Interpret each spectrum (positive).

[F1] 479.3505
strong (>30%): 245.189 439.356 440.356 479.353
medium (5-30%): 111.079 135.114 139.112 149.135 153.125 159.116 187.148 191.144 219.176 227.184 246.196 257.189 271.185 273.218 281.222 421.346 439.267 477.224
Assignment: Ion formula probably C30H48NaO3+. Observed at 8.5 min.
Peaks: m/z 111.079 C5H12NaO+ | m/z 139.112 C9H15O+ | m/z 153.125 C8H18NaO+ | m/z 159.116 C12H15+ | m/z 187.148 C14H19+ | m/z 191.144 C13H19O+ | m/z 219.176 C15H23O+ | m/z 273.218 C17H30NaO+ | m/z 479.353 precursor

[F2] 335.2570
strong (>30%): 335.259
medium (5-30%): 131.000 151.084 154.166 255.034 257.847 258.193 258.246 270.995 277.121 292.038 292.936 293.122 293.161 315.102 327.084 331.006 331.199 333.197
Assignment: Ion formula probably C19H36NaO3+. This ion alone may not settle the call. Observed at 8.9 min.

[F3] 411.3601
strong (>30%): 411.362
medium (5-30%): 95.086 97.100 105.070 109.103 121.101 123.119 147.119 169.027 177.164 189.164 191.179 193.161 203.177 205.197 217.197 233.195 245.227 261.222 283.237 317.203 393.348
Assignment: Ion formula probably C29H47O+. Observed at 9.4 min.

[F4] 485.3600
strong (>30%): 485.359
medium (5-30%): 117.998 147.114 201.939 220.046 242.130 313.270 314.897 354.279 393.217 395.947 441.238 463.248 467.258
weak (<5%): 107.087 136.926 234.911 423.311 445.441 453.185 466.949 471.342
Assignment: Ion formula probably C29H50NaO4+. This ion alone may not settle the call. Observed at 9.8 min.

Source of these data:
Organism or sample type: Mus musculus
Acquired on: maXis
This injection: material: cecum
Data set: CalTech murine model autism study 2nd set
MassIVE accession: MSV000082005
